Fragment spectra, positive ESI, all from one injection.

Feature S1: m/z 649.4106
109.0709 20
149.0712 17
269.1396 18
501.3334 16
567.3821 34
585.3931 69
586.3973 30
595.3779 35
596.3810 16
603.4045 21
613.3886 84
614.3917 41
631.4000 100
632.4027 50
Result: Fragments: 631.4000 C40H55O6+, 613.3886 C40H53O5+, 603.4045 C39H55O5+, 595.3779 C40H51O4+, 585.3931 C39H53O4+, 567.3821 C39H51O3+. Best ion formula, uncertain: C40H57O7+. (p = 0.76). RT = 6.3 min

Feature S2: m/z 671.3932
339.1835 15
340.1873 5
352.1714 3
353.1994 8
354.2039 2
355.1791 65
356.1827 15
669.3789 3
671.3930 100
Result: Best ion formula, uncertain: C40H56NaO7+. Another ion of the same compound would help confirm this. RT = 6.3 min

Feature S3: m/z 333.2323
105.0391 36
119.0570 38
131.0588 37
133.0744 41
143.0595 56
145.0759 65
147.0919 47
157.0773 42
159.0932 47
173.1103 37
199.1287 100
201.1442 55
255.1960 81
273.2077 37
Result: Low-mass fragments fit 145.0759 C9H9N2+. RT = 6.5 min

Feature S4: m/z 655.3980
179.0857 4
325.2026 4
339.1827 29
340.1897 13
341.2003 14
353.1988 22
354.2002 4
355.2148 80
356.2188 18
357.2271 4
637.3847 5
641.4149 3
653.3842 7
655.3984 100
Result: Main product ions: 637.3847 C40H54NaO5+, 357.2271 C19H33O6+, 179.0857 C14H11+. Best ion formula, uncertain: C40H56NaO6+. RT = 6.5 min

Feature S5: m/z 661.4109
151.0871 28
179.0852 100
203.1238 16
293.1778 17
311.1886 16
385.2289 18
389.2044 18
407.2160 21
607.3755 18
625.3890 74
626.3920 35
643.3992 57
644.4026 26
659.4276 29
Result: Precursor loses H2O to 643.3992, 2 H2O to 625.3890. Low-mass fragments fit 151.0871 C8H11N2O+. RT = 6.5 min

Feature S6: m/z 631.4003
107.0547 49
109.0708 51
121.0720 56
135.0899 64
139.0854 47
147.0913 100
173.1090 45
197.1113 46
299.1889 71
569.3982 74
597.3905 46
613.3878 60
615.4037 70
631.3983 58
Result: Best ion formula, uncertain: C40H55O6+. Another ion of the same compound would help confirm this. Much of the strong signal is not assigned to this ion. RT = 6.4 min

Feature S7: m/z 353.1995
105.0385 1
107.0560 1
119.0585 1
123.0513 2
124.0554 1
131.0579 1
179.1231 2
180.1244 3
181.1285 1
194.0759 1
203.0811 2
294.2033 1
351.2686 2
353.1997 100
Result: Unassigned. RT = 6.2 min

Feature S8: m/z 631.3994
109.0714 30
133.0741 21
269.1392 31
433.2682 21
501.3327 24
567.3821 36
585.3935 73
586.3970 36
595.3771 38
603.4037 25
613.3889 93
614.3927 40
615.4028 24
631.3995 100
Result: Best ion formula, uncertain: C40H55O6+. Another ion of the same compound would help confirm this. RT = 6.3 min

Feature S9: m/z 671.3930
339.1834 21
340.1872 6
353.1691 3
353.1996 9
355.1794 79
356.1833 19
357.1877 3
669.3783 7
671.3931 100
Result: Best ion formula, uncertain: C40H56NaO7+. Another ion of the same compound would help confirm this. RT = 6.4 min

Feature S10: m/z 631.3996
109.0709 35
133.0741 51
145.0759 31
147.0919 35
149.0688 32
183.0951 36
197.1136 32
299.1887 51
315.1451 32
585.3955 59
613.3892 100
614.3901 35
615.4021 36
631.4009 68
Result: Best ion formula, uncertain: C40H55O6+. Another ion of the same compound would help confirm this. Much of the strong signal is not assigned to this ion. RT = 6.3 min

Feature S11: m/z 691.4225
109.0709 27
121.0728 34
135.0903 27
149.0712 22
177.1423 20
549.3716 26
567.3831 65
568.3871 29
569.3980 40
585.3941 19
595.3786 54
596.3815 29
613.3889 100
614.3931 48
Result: Not annotated. RT = 6.2 min

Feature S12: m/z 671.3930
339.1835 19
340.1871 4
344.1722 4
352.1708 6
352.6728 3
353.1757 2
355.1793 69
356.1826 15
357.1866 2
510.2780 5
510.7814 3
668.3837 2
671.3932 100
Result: Best ion formula, uncertain: C40H56NaO7+. Another ion of the same compound would help confirm this. RT = 6.3 min

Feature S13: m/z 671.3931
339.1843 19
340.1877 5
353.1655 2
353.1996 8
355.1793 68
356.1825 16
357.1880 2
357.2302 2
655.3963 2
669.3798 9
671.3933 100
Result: Best ion formula, uncertain: C40H56NaO7+. Another ion of the same compound would help confirm this. RT = 6.3 min

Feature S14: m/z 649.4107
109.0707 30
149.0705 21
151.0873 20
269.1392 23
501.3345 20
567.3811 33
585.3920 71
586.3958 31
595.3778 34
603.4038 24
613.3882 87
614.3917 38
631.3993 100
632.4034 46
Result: Best ion formula, uncertain: C40H57O7+. RT = 6.3 min

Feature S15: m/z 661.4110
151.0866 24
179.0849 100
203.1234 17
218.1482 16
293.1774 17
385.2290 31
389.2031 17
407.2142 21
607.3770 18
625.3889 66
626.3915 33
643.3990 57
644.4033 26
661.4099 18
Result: Precursor loses H2O to 643.3990, 2 H2O to 625.3889, 3 H2O to 607.3770. Low-mass fragments fit 151.0866 C8H11N2O+. RT = 6.4 min

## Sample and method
Organism: Sarcophyton glaucum
Mass spectrometer: maXis
Study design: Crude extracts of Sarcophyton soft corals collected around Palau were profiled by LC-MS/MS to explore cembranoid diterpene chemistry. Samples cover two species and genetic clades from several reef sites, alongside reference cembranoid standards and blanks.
This injection: setting: Wonder Channel; latitude and longitude as deposited: 7.18 N, 134.36 E; material: soft coral crude extract; extract: dichloromethane-methanol (1:1); method: C18 reverse phase, ESI positive, maXis; strain: S. glaucum clade F
Study: Sarcophyton coral samples from Palau
